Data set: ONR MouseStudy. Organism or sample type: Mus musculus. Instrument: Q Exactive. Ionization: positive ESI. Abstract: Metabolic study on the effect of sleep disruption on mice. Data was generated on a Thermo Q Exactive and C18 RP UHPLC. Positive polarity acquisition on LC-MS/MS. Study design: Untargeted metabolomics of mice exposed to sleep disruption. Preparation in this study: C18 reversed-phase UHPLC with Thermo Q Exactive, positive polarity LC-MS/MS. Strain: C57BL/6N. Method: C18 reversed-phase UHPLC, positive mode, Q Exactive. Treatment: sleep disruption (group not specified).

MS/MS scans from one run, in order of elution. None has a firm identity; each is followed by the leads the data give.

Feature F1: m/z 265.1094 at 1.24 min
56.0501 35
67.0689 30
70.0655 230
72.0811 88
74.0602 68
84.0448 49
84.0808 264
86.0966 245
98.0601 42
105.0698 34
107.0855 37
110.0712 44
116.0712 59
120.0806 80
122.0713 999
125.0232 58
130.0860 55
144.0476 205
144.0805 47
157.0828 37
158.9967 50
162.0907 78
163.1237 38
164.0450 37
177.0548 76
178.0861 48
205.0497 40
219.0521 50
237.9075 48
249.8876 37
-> Low-mass fragments fit 120.0806 C8H10N+, 86.0966 C5H12N+, 84.0808 C5H10N+, 74.0602 C3H8NO+, 72.0811 C4H10N+, 70.0655 C4H8N+. Possible markers: 86.0966 (leucine or isoleucine immonium), 84.0808 (lysine or pipecolate immonium), 70.0655 (proline immonium). Formula: undetermined. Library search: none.

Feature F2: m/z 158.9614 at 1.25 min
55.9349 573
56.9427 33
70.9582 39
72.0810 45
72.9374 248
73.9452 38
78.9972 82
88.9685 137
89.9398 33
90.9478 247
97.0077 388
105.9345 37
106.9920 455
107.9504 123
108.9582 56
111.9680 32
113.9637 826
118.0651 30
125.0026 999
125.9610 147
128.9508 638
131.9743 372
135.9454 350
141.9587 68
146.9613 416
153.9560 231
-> Reads as inorganic or metal-containing ion. (p = 0.80)

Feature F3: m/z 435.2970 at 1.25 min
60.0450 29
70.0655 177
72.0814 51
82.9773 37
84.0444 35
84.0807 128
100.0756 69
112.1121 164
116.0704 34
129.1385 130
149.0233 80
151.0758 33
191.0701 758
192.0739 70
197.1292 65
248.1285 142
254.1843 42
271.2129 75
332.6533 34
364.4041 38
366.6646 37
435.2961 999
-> Ion formula probably C23H39N4O4+. A better scan would help confirm this. (p = 0.60).
Fragment ions: m/z 435.2961 precursor | m/z 271.2129 C13H27N4O2+ | m/z 248.1285 C14H18NO3+ | m/z 197.1292 C10H17N2O2+ | m/z 191.0701 C11H11O3+ | m/z 151.0758 C9H11O2+ | m/z 149.0233 C8H5O3+ | m/z 129.1385 C7H17N2+ | m/z 116.0704 C5H10NO2+ | m/z 112.1121 C7H14N+ | m/z 100.0756 C5H10NO+ | m/z 84.0807 C5H10N+ | m/z 84.0444 C4H6NO+ | m/z 72.0814 C4H10N+ | m/z 70.0655 C4H8N+

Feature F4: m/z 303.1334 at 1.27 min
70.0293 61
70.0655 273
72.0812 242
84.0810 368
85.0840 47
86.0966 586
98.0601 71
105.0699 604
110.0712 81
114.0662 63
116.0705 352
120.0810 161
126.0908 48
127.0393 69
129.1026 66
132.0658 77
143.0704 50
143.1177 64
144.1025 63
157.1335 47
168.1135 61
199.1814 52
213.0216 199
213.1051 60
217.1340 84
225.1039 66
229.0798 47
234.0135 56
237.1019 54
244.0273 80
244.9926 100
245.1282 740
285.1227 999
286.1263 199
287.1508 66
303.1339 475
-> Ion C16H19N2O4+, likely [M+H]+ of C16H18N2O4; structure open. (p = 0.80).
Fragment ions: m/z 303.1339 precursor | m/z 285.1227 C16H17N2O3+ (H2O lost) | m/z 245.1282 C14H17N2O2+ (C2H2O2 lost) | m/z 237.1019 C15H13N2O+ (CH6O3 lost) | m/z 225.1039 C14H13N2O+ (C2H6O3 lost) | m/z 217.1340 C13H17N2O+ (C3H2O3 lost) | m/z 144.1025 C7H14NO2+ | m/z 143.0704 C7H11O3+ | m/z 132.0658 C5H10NO3+ | m/z 129.1026 C6H13N2O+ | m/z 127.0393 C6H7O3+ | m/z 126.0908 C7H12NO+ | m/z 120.0810 C8H10N+ | m/z 116.0705 C5H10NO2+ | m/z 105.0699 C8H9+ | m/z 98.0601 C5H8NO+ | m/z 86.0966 C5H12N+ | m/z 84.0810 C5H10N+ | m/z 72.0812 C4H10N+ | m/z 70.0655 C4H8N+ | m/z 70.0293 C3H4NO+

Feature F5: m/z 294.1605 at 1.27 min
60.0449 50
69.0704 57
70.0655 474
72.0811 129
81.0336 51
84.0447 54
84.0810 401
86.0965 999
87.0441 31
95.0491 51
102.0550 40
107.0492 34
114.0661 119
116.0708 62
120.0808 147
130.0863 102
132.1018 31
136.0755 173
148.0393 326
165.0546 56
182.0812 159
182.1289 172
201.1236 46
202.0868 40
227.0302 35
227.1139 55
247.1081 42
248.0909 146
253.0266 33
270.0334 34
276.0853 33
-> Low-mass fragments fit 120.0808 C8H10N+, 86.0965 C5H12N+, 84.0810 C5H10N+, 84.0447 C4H6NO+, 72.0811 C4H10N+, 70.0655 C4H8N+, 69.0704 C5H9+, 60.0449 C2H6NO+. Possible markers: 86.0965 (leucine or isoleucine immonium), 84.0810 (lysine or pipecolate immonium), 70.0655 (proline immonium). Formula: undetermined. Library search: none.

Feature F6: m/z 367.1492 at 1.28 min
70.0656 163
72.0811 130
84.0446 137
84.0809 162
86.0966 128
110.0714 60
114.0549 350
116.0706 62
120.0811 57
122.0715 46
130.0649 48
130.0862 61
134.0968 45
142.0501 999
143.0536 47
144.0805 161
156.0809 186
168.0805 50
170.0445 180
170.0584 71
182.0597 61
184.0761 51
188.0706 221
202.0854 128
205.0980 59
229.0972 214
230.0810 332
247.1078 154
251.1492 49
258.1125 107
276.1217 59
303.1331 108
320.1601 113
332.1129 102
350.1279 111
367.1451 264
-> Ion C17H23N2O7+, likely [M+H]+ of C17H22N2O7; structure open. (p = 0.72).
Fragment ions: m/z 332.1129 C17H18NO6+ (H2O + NH3 lost) | m/z 303.1331 C16H19N2O4+ (CH2O2 + H2O lost) | m/z 276.1217 C15H18NO4+ (C2H5NO3 lost) | m/z 258.1125 C15H16NO3+ | m/z 247.1078 C13H15N2O3+ | m/z 230.0810 C13H12NO3+ | m/z 229.0972 C13H13N2O2+ | m/z 205.0980 C11H13N2O2+ | m/z 202.0854 C12H12NO2+ | m/z 188.0706 C11H10NO2+ | m/z 184.0761 C12H10NO+ | m/z 182.0597 C12H8NO+ | m/z 170.0445 C7H8NO4+ | m/z 168.0805 C12H10N+ | m/z 156.0809 C11H10N+ | m/z 144.0805 C10H10N+ | m/z 142.0501 C6H8NO3+ | m/z 134.0968 C9H12N+ | m/z 130.0862 C6H12NO2+ | m/z 130.0649 C9H8N+ | m/z 120.0811 C8H10N+ | m/z 116.0706 C5H10NO2+ | m/z 114.0549 C5H8NO2+ | m/z 86.0966 C5H12N+ | m/z 84.0809 C5H10N+ | m/z 84.0446 C4H6NO+ | m/z 72.0811 C4H10N+ | m/z 70.0656 C4H8N+

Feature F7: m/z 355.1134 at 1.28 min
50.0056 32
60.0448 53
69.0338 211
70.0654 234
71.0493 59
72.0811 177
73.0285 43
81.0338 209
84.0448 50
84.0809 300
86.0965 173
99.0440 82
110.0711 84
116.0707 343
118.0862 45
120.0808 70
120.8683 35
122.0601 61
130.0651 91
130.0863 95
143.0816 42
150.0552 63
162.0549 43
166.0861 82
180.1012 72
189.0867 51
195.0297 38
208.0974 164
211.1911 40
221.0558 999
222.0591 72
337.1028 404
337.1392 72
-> Ion C15H19N2O8+, likely [M+H]+ of C15H18N2O8; structure open. A better scan would help confirm this. (p = 0.90).
Fragment ions: m/z 337.1028 C15H17N2O7+ (H2O lost) | m/z 221.0558 C10H9N2O4+ | m/z 208.0974 C11H14NO3+ | m/z 189.0867 C7H13N2O4+ | m/z 180.1012 C10H14NO2+ | m/z 166.0861 C9H12NO2+ | m/z 162.0549 C9H8NO2+ | m/z 150.0552 C8H8NO2+ | m/z 143.0816 C6H11N2O2+ | m/z 130.0863 C6H12NO2+ | m/z 130.0651 C9H8N+ | m/z 122.0601 C7H8NO+ | m/z 120.0808 C8H10N+ | m/z 118.0862 C5H12NO2+ | m/z 116.0707 C5H10NO2+ | m/z 99.0440 C5H7O2+ | m/z 86.0965 C5H12N+ | m/z 84.0809 C5H10N+ | m/z 84.0448 C4H6NO+ | m/z 81.0338 C5H5O+ | m/z 73.0285 C3H5O2+ | m/z 72.0811 C4H10N+ | m/z 71.0493 C4H7O+ | m/z 70.0654 C4H8N+ | m/z 69.0338 C4H5O+ | m/z 60.0448 C2H6NO+

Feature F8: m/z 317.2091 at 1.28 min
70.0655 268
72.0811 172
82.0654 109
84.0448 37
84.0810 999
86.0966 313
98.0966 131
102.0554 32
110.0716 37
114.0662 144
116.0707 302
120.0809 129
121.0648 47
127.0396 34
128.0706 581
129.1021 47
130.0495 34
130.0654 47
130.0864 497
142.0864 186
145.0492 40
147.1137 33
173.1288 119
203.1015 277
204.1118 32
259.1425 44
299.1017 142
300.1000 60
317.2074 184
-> Ion C15H29N2O5+, likely [M+H]+ of C15H28N2O5; structure open. Class: Carboxylic acids and derivatives. (p = 0.83).
Fragment ions: m/z 317.2074 precursor | m/z 203.1015 C8H15N2O4+ | m/z 173.1288 C8H17N2O2+ | m/z 145.0492 C6H9O4+ | m/z 142.0864 C7H12NO2+ | m/z 130.0864 C6H12NO2+ | m/z 130.0654 C9H8N+ | m/z 129.1021 C6H13N2O+ | m/z 128.0706 C6H10NO2+ | m/z 121.0648 C8H9O+ | m/z 120.0809 C8H10N+ | m/z 116.0707 C5H10NO2+ | m/z 98.0966 C6H12N+ | m/z 86.0966 C5H12N+ | m/z 84.0810 C5H10N+ | m/z 82.0654 C5H8N+ | m/z 72.0811 C4H10N+ | m/z 70.0655 C4H8N+
